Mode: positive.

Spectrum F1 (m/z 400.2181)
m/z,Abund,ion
117.0547,100.00,C5H9O3+
161.0813,10.48,C7H13O4+
217.1222,4.33,C14H17O2+
241.1230,4.93,
245.1176,4.94,
255.1384,4.26,
259.1344,6.17,
273.1140,5.16,
273.1501,5.73,
277.1091,4.31,
283.1348,4.32,
287.1299,6.13,
291.1246,5.21,
301.1089,4.43,
301.1455,10.85,
305.1039,5.05,
305.1403,5.91,
319.1193,8.22,
319.1562,13.37,
329.1407,7.89,
337.1304,9.55,
337.1673,6.74,
347.1138,5.93,
347.1516,16.66,
365.1245,13.17,
365.1628,21.37,
383.1356,6.84,
383.1743,8.56,
ID: [M+NH4]+ of C16H30O10; a weak lead is COC(=O)COCCOCCOCCOCCOCCOCC(=O)OC or something close to it. Likely class: Carboxylic acids and derivatives. RT 309 s.
Possible structures for C16H30O10 [M+NH4]+ (probability): COC(=O)COCCOCCOCCOCCOCCOCC(=O)OC, p=7%; O=C(O)CCOCCOCCOCCOCCOCCOCCC(=O)O, p=7%; none of these, p=86%

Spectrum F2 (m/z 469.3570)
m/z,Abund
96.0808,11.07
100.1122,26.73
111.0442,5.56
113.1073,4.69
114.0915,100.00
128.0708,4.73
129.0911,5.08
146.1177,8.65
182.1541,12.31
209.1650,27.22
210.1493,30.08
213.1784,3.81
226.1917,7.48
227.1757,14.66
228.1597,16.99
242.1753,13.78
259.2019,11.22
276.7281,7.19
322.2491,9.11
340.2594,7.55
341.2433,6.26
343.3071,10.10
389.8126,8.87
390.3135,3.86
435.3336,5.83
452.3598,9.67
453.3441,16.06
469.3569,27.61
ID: By mass alone: 146.1177 C7H16NO2+, 129.0911 C7H13O2+, 114.0915 C6H12NO+, 111.0442 C6H7O2+, 100.1122 C6H14N+, 96.0808 C6H10N+. RT 332 s.

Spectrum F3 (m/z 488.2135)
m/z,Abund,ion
83.0494,19.08,C5H7O+
89.0598,100.00,C4H9O2+
95.0492,21.86,C6H7O+
97.0649,18.24,C6H9O+
101.0599,19.70,C5H9O2+
103.0755,25.12,C5H11O2+
109.0651,26.27,C7H9O+
117.0547,68.85,C5H9O3+
133.0860,50.93,C6H13O3+
147.1022,26.15,C7H15O3+
165.0913,20.25,C10H13O2+
167.0706,17.46,C9H11O3+
181.0867,16.94,C10H13O3+
189.0907,17.00,C12H13O2+
245.1176,17.37,C15H17O3+
315.1238,16.72,
329.1399,21.42,C19H21O5+
343.1555,18.49,C20H23O5+
347.1505,16.59,C19H23O6+
357.1352,19.45,
375.1458,26.98,
389.1610,36.60,C21H25O7+ (loss of CH9NO4)
393.1564,30.81,
407.1749,32.91,
417.1467,19.54,
421.1506,20.47,C21H25O9+ (loss of CH9NO2)
435.1604,38.45,
453.1780,42.46,
ID: Likely formula C22H30O11 ([M+NH4]+, ion C22H34NO11+). RT 336 s.

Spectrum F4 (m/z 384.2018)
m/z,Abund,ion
201.0909,16.35,C13H13O2+
215.1070,21.73,
229.1225,22.24,
243.1027,20.64,
243.1390,22.62,C16H19O2+
257.1181,24.41,C16H17O3+
257.1548,26.54,C17H21O2+
259.1341,17.77,C16H19O3+
261.1133,21.15,
271.1339,20.23,C17H19O3+
275.1291,36.82,C16H19O4+
285.1135,24.88,C17H17O4+ (loss of C2H13NO3)
285.1497,39.60,C18H21O3+ (loss of CH9NO4)
289.1083,23.18,C16H17O5+ (loss of C3H13NO2)
289.1448,21.86,C17H21O4+ (loss of C2H9NO3)
303.1240,51.37,C17H19O5+ (loss of C2H11NO2)
303.1603,56.49,C18H23O4+ (loss of CH7NO3)
307.1189,20.25,C16H19O6+ (loss of C3H11NO)
313.1449,28.44,C19H21O4+ (loss of H9NO3)
321.1344,51.61,C17H21O6+ (loss of C2H9NO)
321.1710,26.81,C18H25O5+ (loss of CH5NO2)
331.1183,41.87,
331.1554,70.95,C19H23O5+ (loss of 2 H2O + NH3)
335.1141,16.61,
349.1289,100.00,
349.1664,96.68,
367.1394,73.58,
367.1774,58.89,
ID: Likely formula C19H26O7 ([M+NH4]+, ion C19H30NO7+). RT 327 s.

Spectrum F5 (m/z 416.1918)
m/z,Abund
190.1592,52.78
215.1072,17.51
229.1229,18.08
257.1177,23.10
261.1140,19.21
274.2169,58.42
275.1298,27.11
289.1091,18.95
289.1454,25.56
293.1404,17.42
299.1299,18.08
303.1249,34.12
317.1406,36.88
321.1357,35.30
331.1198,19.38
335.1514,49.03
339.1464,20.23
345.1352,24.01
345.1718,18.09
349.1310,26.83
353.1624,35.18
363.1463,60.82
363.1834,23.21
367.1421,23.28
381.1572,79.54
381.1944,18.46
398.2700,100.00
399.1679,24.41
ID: Ion formula probably C19H30NO9+. This ion alone may not settle the call. RT 323 s.

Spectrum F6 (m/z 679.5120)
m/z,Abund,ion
83.0857,3.02,C6H11+
100.0758,1.29,
100.1121,36.79,C6H14N+
111.0441,3.07,C6H7O2+
127.0867,2.33,C6H11N2O+
128.0707,5.23,C6H10NO2+
139.0867,4.61,C7H11N2O+
140.0707,2.38,C7H10NO2+
182.1541,12.96,C11H20NO+
209.1650,41.55,C12H21N2O+
210.1490,45.53,C12H20NO2+
226.1916,8.12,C12H24N3O+
227.1756,4.07,C12H23N2O2+
228.1597,5.66,C12H22NO3+
309.2538,3.40,C18H33N2O2+
326.2805,9.23,C18H36N3O2+
335.2444,1.54,
336.2283,9.68,C18H30N3O3+
337.2123,2.77,C18H29N2O4+
343.3070,3.11,C18H39N4O2+
435.3334,6.49,C24H43N4O3+
436.3171,2.68,C24H42N3O4+
452.3598,6.34,C24H46N5O3+
453.3442,2.16,C24H45N4O4+
552.4484,2.85,C30H58N5O4+
562.3975,1.59,
661.5019,15.38,C36H65N6O5+ (loss of H2O)
679.5121,100.00,C36H67N6O6+ (precursor)
ID: [M+H]+ of C36H66N6O6; a weak lead is O=C1CCCCC(=O)NCCCCCCNC(=O)CCCCC(=O)NCCCCCCNC(=O)CCCCC(=O)NCCCCCCN1 or something close to it. Likely class: Lactams. RT 324 s.
Possible structures for C36H66N6O6 [M+H]+ (probability): O=C1CCCCC(=O)NCCCCCCNC(=O)CCCCC(=O)NCCCCCCNC(=O)CCCCC(=O)NCCCCCCN1, p=35%; none of these, p=65%

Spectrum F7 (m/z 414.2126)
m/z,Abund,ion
231.1018,18.80,
245.1174,21.80,
259.1333,21.07,
273.1124,30.20,
287.1279,31.15,C17H19O4+
291.1228,21.95,
297.1484,18.47,C19H21O3+
301.1073,28.83,C17H17O5+
301.1435,22.55,C18H21O4+
305.1385,24.78,C17H21O5+
315.1226,38.57,C18H19O5+ (loss of C2H13NO3)
315.1595,41.60,C19H23O4+ (loss of CH9NO4)
319.1178,35.18,C17H19O6+ (loss of C3H13NO2)
319.1542,22.03,C18H23O5+ (loss of C2H9NO3)
333.1332,63.09,C18H21O6+ (loss of C2H11NO2)
333.1703,41.41,C19H25O5+ (loss of CH7NO3)
337.1282,22.38,C17H21O7+ (loss of C3H11NO)
343.1167,18.27,
343.1545,34.55,C20H23O5+ (loss of H9NO3)
347.1129,24.94,
351.1441,48.88,C18H23O7+ (loss of C2H9NO)
361.1276,55.32,
361.1655,62.06,C20H25O6+ (loss of 2 H2O + NH3)
365.1232,23.46,
379.1386,100.00,
379.1767,66.02,C20H27O7+ (loss of H2O + NH3)
397.1493,52.29,
397.1876,21.83,C20H29O8+ (loss of NH3)
ID: Likely formula C20H28O8 ([M+NH4]+, ion C20H32NO8+). RT 318 s.

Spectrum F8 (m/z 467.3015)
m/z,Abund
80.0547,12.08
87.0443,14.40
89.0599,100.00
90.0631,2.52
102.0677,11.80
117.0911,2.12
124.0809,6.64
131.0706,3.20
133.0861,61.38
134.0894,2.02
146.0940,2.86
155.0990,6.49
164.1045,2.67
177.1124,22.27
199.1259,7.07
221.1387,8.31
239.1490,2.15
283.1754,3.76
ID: Formula candidates: C26H43O7+ (74% of fragment height). By mass alone: 133.0861 C6H13O3+, 89.0599 C4H9O2+, 87.0443 C4H7O2+. RT 325 s.

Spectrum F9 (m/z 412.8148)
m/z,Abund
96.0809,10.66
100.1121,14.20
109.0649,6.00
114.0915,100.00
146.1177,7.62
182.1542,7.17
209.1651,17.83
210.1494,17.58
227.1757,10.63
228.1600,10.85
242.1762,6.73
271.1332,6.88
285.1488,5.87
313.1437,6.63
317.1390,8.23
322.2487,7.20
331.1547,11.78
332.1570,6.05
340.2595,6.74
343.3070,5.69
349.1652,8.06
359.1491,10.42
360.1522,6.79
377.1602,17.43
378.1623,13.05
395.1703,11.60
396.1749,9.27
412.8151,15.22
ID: By mass alone: 146.1177 C7H16NO2+, 114.0915 C6H12NO+, 109.0649 C7H9O+, 100.1121 C6H14N+, 96.0809 C6H10N+. RT 327 s.

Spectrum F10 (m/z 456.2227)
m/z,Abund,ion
159.0808,23.66,C11H11O+
269.1176,23.60,
287.1285,21.89,
301.1441,21.31,
311.1277,22.71,C19H19O4+
315.1230,33.37,
315.1597,21.46,C19H23O4+
329.1387,34.03,C19H21O5+
333.1335,22.97,
339.1595,25.85,C21H23O4+
343.1176,32.76,C19H19O6+
343.1550,28.27,C20H23O5+
347.1496,29.13,C19H23O6+
357.1329,36.21,C20H21O6+ (loss of C2H13NO3)
357.1705,45.95,C21H25O5+ (loss of CH9NO4)
361.1282,35.01,C19H21O7+ (loss of C3H13NO2)
361.1659,25.07,C20H25O6+ (loss of C2H9NO3)
375.1439,55.08,C20H23O7+ (loss of C2H11NO2)
375.1814,41.06,C21H27O6+ (loss of CH7NO3)
385.1652,34.89,C22H25O6+ (loss of H9NO3)
389.1185,22.78,
393.1526,45.24,
403.1371,57.57,
403.1770,61.47,C22H27O7+ (loss of 2 H2O + NH3)
407.1286,22.34,
421.1491,100.00,
421.1906,52.39,
439.1533,43.07,
ID: Likely formula C22H30O9 ([M+NH4]+, ion C22H34NO9+). RT 329 s.

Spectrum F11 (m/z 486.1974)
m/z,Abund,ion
99.0442,97.66,C5H7O2+
109.0648,32.18,C7H9O+
299.1281,29.03,
327.1229,38.01,C19H19O5+
327.1595,32.57,C20H23O4+
341.1384,34.28,C20H21O5+
345.1336,37.04,C19H21O6+
355.1173,30.03,C20H19O6+
355.1549,28.98,C21H23O5+
359.1494,48.00,C20H23O6+
369.1702,33.84,
373.1281,43.73,C20H21O7+
373.1661,29.61,C21H25O6+
377.1618,30.44,
387.1437,46.80,C21H23O7+ (loss of CH9NO4)
387.1816,40.67,
391.1365,50.49,
405.1523,85.35,
415.1359,29.13,
415.1818,41.80,
419.1272,30.00,
423.1645,57.76,C21H27O9+ (loss of CH5NO2)
433.1480,75.34,C22H25O9+ (loss of 2 H2O + NH3)
433.1993,53.66,
437.1406,38.38,
451.1524,100.00,
451.2045,36.33,
469.1653,35.16,
ID: Likely formula C22H28O11 ([M+NH4]+, ion C22H32NO11+). RT 320 s.

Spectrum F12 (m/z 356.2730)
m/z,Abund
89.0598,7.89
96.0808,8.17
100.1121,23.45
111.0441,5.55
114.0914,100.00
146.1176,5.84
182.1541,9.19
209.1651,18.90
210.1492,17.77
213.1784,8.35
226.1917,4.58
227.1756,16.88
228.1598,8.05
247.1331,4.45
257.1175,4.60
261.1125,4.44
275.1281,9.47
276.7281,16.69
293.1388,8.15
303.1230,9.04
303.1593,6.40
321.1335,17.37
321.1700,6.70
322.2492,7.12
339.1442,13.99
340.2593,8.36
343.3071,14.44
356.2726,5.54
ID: By mass alone: 146.1176 C7H16NO2+, 114.0914 C6H12NO+, 111.0441 C6H7O2+, 100.1121 C6H14N+, 96.0808 C6H10N+, 89.0598 C4H9O2+. RT 312 s.

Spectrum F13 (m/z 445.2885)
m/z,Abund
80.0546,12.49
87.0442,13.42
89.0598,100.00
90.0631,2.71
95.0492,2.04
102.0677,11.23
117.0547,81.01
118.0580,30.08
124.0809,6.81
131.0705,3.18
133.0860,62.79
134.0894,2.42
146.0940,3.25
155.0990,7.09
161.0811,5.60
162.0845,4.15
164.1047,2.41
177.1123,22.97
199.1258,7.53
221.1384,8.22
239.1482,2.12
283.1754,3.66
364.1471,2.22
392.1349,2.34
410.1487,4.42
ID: By mass alone: 161.0811 C7H13O4+, 133.0860 C6H13O3+, 117.0547 C5H9O3+, 89.0598 C4H9O2+, 87.0442 C4H7O2+. RT 319 s.

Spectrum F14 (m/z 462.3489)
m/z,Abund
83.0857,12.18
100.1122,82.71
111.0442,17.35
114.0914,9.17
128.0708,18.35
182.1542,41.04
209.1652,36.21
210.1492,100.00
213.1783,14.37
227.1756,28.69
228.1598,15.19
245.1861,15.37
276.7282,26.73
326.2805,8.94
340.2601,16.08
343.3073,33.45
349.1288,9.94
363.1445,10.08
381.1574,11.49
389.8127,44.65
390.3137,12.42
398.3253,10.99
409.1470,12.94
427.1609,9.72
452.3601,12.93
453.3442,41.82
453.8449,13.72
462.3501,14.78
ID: By mass alone: 128.0708 C6H10NO2+, 114.0914 C6H12NO+, 111.0442 C6H7O2+, 100.1122 C6H14N+, 83.0857 C6H11+. RT 308 s.

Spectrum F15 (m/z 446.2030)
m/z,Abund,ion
95.0493,28.76,C6H7O+
109.0650,29.57,C7H9O+
123.0805,35.06,C8H11O+
135.0806,29.81,C9H11O+
167.0707,31.23,C9H11O3+
245.1180,33.33,C15H17O3+
273.1125,37.40,
287.1281,42.82,C17H19O4+
291.1232,32.91,
301.1440,29.15,C18H21O4+
305.1388,38.84,C17H21O5+
315.1229,37.99,C18H19O5+
319.1182,42.36,C17H19O6+
319.1547,35.64,C18H23O5+
329.1388,31.10,C19H21O5+
333.1333,58.06,C18H21O6+
337.1284,30.44,C17H21O7+
347.1494,56.59,C19H23O6+ (loss of CH9NO4)
351.1442,52.00,C18H23O7+ (loss of C2H9NO3)
361.1281,44.43,C19H21O7+ (loss of CH11NO3)
365.1227,30.83,C18H21O8+ (loss of C2H11NO2)
365.1600,72.22,C19H25O7+ (loss of CH7NO3)
375.1421,44.63,
379.1393,52.34,C19H23O8+ (loss of CH9NO2)
383.1743,32.69,
393.1547,93.75,C20H25O8+ (loss of 2 H2O + NH3)
397.1520,40.77,
411.1679,100.00,
ID: Likely formula C20H28O10 ([M+NH4]+, ion C20H32NO10+). RT 336 s.

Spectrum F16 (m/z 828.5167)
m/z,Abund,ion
87.0442,23.07,C4H7O2+
89.0599,100.00,C4H9O2+
95.0493,2.92,
107.0702,2.05,
117.0910,2.57,
131.0704,6.05,C6H11O3+
133.0861,63.33,C6H13O3+
175.0974,3.15,
177.1124,16.35,C8H17O4+
221.1393,2.60,
ID: [M+NH4]+ of C36H74O19; best candidate, uncertain: OCCOCCOCCOCCOCCOCCOCCOCCOCCOCCOCCOCCOCCOCCOCCOCCOCCOCCO. Likely class: Organooxygen compounds. RT 316 s.
Possible structures for C36H74O19 [M+NH4]+ (probability): OCCOCCOCCOCCOCCOCCOCCOCCOCCOCCOCCOCCOCCOCCOCCOCCOCCOCCO, p=70%; none of these, p=30%

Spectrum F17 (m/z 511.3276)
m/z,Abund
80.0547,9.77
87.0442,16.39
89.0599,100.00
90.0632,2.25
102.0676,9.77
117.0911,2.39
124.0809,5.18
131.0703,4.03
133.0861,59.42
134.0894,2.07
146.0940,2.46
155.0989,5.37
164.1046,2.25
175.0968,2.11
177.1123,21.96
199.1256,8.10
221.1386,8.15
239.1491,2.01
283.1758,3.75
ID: Formula candidates: C28H47O8+ (77% of fragment height). By mass alone: 133.0861 C6H13O3+, 89.0599 C4H9O2+, 87.0442 C4H7O2+. RT 335 s.

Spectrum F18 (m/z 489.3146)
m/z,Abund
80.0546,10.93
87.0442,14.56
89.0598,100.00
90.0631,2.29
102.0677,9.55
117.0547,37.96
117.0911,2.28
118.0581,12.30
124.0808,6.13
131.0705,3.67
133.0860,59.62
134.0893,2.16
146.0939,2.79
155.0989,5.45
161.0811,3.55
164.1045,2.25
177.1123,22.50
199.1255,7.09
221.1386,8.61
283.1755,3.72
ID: By mass alone: 133.0860 C6H13O3+, 117.0547 C5H9O3+, 89.0598 C4H9O2+, 87.0442 C4H7O2+. RT 330 s.

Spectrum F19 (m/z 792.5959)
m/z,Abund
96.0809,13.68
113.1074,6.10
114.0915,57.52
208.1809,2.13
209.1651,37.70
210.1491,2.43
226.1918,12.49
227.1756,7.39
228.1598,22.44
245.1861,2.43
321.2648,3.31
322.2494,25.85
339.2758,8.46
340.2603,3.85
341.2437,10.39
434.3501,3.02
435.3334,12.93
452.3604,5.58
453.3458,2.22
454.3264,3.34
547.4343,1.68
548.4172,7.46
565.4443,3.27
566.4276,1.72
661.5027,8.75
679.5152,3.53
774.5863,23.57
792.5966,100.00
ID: Losses from the precursor: H2O to 774.5863. By mass alone: 114.0915 C6H12NO+, 113.1074 C6H13N2+, 96.0809 C6H10N+. RT 325 s.

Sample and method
Source given for the study: environmental samples
MS platform: Q Exactive
Study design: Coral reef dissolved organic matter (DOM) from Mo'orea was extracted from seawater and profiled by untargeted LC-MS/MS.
Material: seawater DOM (PPL extract)
Method: Q Exactive LC-MS/MS, PPL extract
Setting: coral reef, Mo'orea
Dataset: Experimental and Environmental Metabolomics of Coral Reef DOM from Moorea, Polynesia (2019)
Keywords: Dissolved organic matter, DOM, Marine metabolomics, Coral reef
